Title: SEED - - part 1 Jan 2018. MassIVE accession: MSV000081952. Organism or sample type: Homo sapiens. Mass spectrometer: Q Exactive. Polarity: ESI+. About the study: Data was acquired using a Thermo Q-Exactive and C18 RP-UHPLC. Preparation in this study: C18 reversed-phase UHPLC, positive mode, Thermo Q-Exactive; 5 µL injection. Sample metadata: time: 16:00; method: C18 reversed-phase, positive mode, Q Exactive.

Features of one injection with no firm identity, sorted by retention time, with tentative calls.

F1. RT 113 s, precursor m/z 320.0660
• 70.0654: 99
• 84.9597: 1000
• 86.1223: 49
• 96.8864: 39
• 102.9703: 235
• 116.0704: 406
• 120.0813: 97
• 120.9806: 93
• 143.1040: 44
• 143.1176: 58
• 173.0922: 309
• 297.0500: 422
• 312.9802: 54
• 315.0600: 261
By mass alone: 173.0922 C7H13N2O3+, 116.0704 C5H10NO2+, 70.0654 C4H8N+. Formula: undetermined. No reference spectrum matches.

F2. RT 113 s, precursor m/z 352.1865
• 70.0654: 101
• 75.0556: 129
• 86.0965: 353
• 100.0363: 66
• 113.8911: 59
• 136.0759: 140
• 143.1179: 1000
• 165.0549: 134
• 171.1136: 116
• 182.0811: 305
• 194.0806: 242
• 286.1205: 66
[M+H]+ of C17H25N3O5; a weak lead is Gly-Ile-Tyr, CCC(C)C(NC(=O)CN)C(=O)NC(Cc1ccc(O)cc1)C(=O)O or something close to it.
Assigned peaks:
- m/z 194.0806 C10H12NO3+
- m/z 182.0811 C9H12NO3+
- m/z 171.1136 C8H15N2O2+
- m/z 165.0549 C9H9O3+
- m/z 143.1179 C7H15N2O+
- m/z 136.0759 C8H10NO+
- m/z 86.0965 C5H12N+
- m/z 75.0556 C2H7N2O+
- m/z 70.0654 C4H8N+
Ranked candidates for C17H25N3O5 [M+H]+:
- 0.20 Gly-Leu-Tyr, CC(C)CC(NC(=O)CN)C(=O)NC(Cc1ccc(O)cc1)C(=O)O
- 0.12 Gly-Ile-Tyr, CCC(C)C(NC(=O)CN)C(=O)NC(Cc1ccc(O)cc1)C(=O)O
- 0.68 something else

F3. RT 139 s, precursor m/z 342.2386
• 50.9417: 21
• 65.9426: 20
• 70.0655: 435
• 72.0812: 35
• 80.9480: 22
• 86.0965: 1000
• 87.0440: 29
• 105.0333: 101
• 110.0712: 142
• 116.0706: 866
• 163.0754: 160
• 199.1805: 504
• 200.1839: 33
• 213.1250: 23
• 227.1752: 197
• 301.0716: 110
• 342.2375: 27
[M+H]+ of C17H31N3O4; a weak lead is Ile-Ile-Pro, CCC(C)C(N)C(=O)NC(C(=O)N1CCCC1C(=O)O)C(C)CC or something close to it. Class: Carboxylic acids and derivatives.
Assigned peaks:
- m/z 342.2375 C17H32N3O4+ (precursor)
- m/z 227.1752 C12H23N2O2+
- m/z 199.1805 C11H23N2O+
- m/z 163.0754 C10H11O2+
- m/z 116.0706 C5H10NO2+
- m/z 110.0712 C5H8N3+
- m/z 105.0333 C7H5O+
- m/z 86.0965 C5H12N+
- m/z 70.0655 C4H8N+
Ranked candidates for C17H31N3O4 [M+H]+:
- 0.25 Ile-Ile-Pro, CCC(C)C(N)C(=O)NC(C(=O)N1CCCC1C(=O)O)C(C)CC
- 0.08 Ile-Leu-Pro, CCC(C)C(N)C(=O)NC(CC(C)C)C(=O)N1CCCC1C(=O)O
- 0.05 Leu-Ile-Pro, CCC(C)C(NC(=O)C(N)CC(C)C)C(=O)N1CCCC1C(=O)O
- 0.05 Leu-Leu-Pro, CC(C)CC(N)C(=O)NC(CC(C)C)C(=O)N1CCCC1C(=O)O
- 0.57 something else

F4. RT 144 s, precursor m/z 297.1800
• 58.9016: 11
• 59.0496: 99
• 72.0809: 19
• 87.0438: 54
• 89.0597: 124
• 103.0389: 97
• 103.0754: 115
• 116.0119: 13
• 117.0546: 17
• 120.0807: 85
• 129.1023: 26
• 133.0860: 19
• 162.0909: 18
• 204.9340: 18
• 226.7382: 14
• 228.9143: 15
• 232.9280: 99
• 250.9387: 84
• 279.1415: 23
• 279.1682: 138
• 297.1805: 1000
Ion formula probably C15H25N2O4+. This spectrum alone may not be enough to confirm it.
Assigned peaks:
- m/z 297.1805 C15H25N2O4+ (precursor)
- m/z 162.0909 C10H12NO+
- m/z 129.1023 C6H13N2O+
- m/z 120.0807 C8H10N+
- m/z 117.0546 C5H9O3+
- m/z 103.0754 C5H11O2+
- m/z 103.0389 C4H7O3+
- m/z 87.0438 C4H7O2+
- m/z 72.0809 C4H10N+
- m/z 59.0496 C3H7O+

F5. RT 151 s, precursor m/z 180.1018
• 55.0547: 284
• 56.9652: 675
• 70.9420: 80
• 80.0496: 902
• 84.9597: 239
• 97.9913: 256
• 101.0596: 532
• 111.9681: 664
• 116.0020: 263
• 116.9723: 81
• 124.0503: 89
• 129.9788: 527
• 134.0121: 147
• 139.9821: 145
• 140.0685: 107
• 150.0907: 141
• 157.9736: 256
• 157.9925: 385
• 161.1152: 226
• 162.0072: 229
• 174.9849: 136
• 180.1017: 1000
Ion formula probably C10H14NO2+. Some main peaks are unassigned, so the spectrum may be mixed.

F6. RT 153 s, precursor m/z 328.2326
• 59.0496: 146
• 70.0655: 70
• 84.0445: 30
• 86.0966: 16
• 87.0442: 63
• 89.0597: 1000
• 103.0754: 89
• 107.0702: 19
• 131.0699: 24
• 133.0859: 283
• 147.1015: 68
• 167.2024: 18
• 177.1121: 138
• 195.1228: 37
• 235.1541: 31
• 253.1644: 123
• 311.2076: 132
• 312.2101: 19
[M+NH4]+ of C14H30O7; best candidate, uncertain: COCCOCCOCCOCCOCCOCCOC.
Assigned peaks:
- m/z 311.2076 C14H31O7+
- m/z 253.1644 C11H25O6+
- m/z 177.1121 C8H17O4+
- m/z 147.1015 C7H15O3+
- m/z 133.0859 C6H13O3+
- m/z 103.0754 C5H11O2+
- m/z 89.0597 C4H9O2+
- m/z 87.0442 C4H7O2+
- m/z 59.0496 C3H7O+
Ranked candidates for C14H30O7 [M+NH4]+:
- 0.59 COCCOCCOCCOCCOCCOCCOC
- 0.41 something else

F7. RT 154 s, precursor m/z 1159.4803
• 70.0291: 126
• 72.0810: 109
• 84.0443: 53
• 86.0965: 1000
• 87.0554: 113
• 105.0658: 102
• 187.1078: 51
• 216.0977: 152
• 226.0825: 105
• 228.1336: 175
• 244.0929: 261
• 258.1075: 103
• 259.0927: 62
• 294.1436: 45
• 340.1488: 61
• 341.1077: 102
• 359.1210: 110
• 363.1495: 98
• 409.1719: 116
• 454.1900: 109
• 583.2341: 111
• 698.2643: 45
By mass alone: 105.0658 C3H9N2O2+, 87.0554 C3H7N2O+, 86.0965 C5H12N+, 84.0443 C4H6NO+, 72.0810 C4H10N+, 70.0291 C3H4NO+. Often a marker: 86.0965 (leucine or isoleucine immonium); isomers are possible. Formula: undetermined. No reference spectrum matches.

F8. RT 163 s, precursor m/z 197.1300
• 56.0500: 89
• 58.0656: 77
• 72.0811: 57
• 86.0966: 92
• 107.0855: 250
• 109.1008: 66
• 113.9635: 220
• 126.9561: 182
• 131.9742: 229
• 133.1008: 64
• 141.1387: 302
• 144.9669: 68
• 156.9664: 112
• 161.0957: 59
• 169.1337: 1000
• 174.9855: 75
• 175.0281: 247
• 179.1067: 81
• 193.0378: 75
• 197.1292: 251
By mass alone: 169.1337 C9H17N2O+, 141.1387 C8H17N2+, 133.1008 C10H13+, 109.1008 C8H13+, 107.0855 C8H11+, 86.0966 C5H12N+, 72.0811 C4H10N+, 58.0656 C3H8N+, 56.0500 C3H6N+. Formula: undetermined. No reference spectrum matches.

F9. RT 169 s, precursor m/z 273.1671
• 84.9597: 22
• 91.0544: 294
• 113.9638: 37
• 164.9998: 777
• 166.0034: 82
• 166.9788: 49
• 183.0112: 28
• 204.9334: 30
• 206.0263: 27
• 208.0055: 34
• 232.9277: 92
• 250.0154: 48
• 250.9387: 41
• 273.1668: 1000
The ion is C12H26NaO5+. Another ion of the same compound would help confirm this.

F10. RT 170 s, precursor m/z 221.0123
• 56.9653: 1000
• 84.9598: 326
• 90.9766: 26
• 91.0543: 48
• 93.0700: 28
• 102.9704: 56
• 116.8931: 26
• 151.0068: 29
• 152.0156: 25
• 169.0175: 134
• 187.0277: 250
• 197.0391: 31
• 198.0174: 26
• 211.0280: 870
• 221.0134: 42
Likely calcium adduct ion: CaC9H9O4+.

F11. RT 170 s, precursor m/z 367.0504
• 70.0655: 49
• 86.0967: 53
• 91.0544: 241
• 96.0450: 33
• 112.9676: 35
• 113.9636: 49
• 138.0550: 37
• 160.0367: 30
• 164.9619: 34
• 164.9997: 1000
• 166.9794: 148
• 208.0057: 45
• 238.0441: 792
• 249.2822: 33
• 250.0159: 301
By mass alone: 91.0544 C7H7+, 86.0967 C5H12N+. Often a marker: 91.0544 (benzyl or tropylium); isomers are possible. Formula: undetermined. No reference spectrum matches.

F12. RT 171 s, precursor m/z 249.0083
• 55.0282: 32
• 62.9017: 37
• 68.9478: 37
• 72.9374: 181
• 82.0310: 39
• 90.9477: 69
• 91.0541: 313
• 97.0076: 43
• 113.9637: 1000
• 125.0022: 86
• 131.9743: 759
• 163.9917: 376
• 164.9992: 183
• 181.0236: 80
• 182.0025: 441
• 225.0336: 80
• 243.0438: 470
Likely iron adduct ion: FeC10H11NO3+.

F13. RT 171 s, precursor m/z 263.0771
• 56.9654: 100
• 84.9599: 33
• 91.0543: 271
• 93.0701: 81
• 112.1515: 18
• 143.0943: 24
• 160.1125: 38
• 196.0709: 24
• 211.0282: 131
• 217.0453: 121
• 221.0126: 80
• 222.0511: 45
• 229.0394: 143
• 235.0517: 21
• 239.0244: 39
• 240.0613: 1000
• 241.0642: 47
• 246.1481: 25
Formula: undetermined. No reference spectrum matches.

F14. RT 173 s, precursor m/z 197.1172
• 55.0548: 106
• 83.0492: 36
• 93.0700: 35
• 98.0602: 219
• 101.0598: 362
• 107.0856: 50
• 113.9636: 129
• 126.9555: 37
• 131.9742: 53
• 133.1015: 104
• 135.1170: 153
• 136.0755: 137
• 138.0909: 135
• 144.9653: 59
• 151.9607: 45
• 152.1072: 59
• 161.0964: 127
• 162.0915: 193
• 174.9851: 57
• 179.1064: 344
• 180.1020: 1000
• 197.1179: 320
The ion is C11H17O3+. Some main peaks are unassigned, so the spectrum may be mixed.

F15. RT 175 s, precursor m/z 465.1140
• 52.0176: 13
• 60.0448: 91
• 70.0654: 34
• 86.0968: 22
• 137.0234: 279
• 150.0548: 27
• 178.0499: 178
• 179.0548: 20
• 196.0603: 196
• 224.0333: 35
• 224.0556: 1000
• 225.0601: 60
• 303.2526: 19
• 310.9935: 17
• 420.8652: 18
[M+H]+ of C20H20N2O11; best candidate, uncertain: 2,3-dihydroxy-N-benzoylserine dimer, O=C(NC(COC(=O)C(CO)NC(=O)c1cccc(O)c1O)C(=O)O)c1cccc(O)c1O.
Assigned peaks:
- m/z 224.0556 C10H10NO5+
- m/z 196.0603 C9H10NO4+
- m/z 178.0499 C9H8NO3+
- m/z 137.0234 C7H5O3+
- m/z 60.0448 C2H6NO+
Ranked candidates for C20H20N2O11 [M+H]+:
- 0.57 2,3-dihydroxy-N-benzoylserine dimer, O=C(NC(COC(=O)C(CO)NC(=O)c1cccc(O)c1O)C(=O)O)c1cccc(O)c1O
- 0.43 something else

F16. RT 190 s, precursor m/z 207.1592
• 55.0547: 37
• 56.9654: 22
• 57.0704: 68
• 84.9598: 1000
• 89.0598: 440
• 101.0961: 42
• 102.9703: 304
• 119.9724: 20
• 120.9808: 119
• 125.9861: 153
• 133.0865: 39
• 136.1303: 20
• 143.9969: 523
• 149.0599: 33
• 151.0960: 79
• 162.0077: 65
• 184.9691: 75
Ion formula probably C10H23O4+. Another ion of the same compound would help confirm this. Some main peaks are unassigned, so the spectrum may be mixed.

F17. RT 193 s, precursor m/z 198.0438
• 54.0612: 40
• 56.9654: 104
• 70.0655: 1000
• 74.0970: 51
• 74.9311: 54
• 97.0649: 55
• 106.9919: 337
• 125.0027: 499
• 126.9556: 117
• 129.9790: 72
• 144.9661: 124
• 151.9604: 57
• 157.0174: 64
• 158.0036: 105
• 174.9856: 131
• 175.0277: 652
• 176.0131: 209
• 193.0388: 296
Likely calcium adduct ion: CaC7H12NO3+.

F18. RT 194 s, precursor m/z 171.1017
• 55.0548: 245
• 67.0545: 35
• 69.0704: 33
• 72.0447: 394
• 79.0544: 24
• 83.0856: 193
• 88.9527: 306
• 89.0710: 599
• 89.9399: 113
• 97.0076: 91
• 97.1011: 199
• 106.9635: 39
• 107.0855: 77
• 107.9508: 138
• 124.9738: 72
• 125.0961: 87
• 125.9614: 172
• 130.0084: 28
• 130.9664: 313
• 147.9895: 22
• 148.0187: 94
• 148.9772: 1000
The ion is C9H15O3+. Some main peaks are unassigned, so the spectrum may be mixed.

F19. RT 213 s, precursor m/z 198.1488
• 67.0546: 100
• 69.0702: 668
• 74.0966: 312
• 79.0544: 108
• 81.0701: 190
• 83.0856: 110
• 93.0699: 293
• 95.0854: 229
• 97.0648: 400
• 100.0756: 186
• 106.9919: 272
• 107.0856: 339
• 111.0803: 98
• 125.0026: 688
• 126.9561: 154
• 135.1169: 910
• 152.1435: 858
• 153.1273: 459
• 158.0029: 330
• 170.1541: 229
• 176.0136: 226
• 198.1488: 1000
Ion formula probably C11H20NO2+.
Assigned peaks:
- m/z 198.1488 C11H20NO2+ (precursor)
- m/z 170.1541 C10H20NO+
- m/z 153.1273 C10H17O+
- m/z 152.1435 C10H18N+
- m/z 135.1169 C10H15+
- m/z 111.0803 C7H11O+
- m/z 107.0856 C8H11+
- m/z 100.0756 C5H10NO+
- m/z 97.0648 C6H9O+
- m/z 95.0854 C7H11+
- m/z 93.0699 C7H9+
- m/z 83.0856 C6H11+
- m/z 81.0701 C6H9+
- m/z 79.0544 C6H7+
- m/z 74.0966 C4H12N+
- m/z 69.0702 C5H9+
- m/z 67.0546 C5H7+

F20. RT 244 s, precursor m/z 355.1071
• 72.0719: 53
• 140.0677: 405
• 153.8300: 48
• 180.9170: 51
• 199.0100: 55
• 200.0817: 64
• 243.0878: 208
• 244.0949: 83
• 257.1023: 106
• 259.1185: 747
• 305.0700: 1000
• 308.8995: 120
Likely formula C14H18N4O5S ([M+H]+, ion C14H19N4O5S+). A better scan would help confirm this.
Assigned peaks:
- m/z 305.0700 C13H13N4O3S+
- m/z 259.1185 C13H15N4O2+
- m/z 257.1023 C13H13N4O2+
- m/z 243.0878 C12H11N4O2+
- m/z 200.0817 C11H10N3O+
- m/z 199.0100 C5H3N4O5+

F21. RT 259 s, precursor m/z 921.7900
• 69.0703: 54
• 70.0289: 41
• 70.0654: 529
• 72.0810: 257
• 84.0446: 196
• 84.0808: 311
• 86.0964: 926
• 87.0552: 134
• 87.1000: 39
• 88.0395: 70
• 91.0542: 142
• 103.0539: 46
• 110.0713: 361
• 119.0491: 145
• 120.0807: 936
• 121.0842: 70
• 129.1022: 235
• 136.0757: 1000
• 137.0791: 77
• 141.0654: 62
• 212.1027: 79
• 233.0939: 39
By mass alone: 141.0654 C6H9N2O2+, 136.0757 C8H10NO+, 129.1022 C6H13N2O+, 120.0807 C8H10N+, 110.0713 C5H8N3+, 91.0542 C7H7+, 88.0395 C3H6NO2+, 87.0552 C3H7N2O+, 86.0964 C5H12N+, 84.0808 C5H10N+, 84.0446 C4H6NO+, 72.0810 C4H10N+, 70.0654 C4H8N+, 69.0703 C5H9+. Often a marker: 136.0757 (tyrosine immonium), 120.0807 (phenylalanine immonium), 110.0713 (histidine immonium); isomers are possible. Formula: undetermined. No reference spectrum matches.

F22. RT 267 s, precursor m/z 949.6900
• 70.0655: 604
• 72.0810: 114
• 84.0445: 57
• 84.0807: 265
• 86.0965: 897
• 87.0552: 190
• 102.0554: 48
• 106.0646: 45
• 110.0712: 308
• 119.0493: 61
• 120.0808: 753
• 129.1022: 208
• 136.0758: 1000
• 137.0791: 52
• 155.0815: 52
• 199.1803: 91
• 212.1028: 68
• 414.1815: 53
By mass alone: 155.0815 C7H11N2O2+, 136.0758 C8H10NO+, 129.1022 C6H13N2O+, 120.0808 C8H10N+, 110.0712 C5H8N3+, 87.0552 C3H7N2O+, 86.0965 C5H12N+, 84.0807 C5H10N+, 84.0445 C4H6NO+, 72.0810 C4H10N+, 70.0655 C4H8N+. Often a marker: 136.0758 (tyrosine immonium), 120.0808 (phenylalanine immonium), 110.0712 (histidine immonium); isomers are possible. Formula: undetermined. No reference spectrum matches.
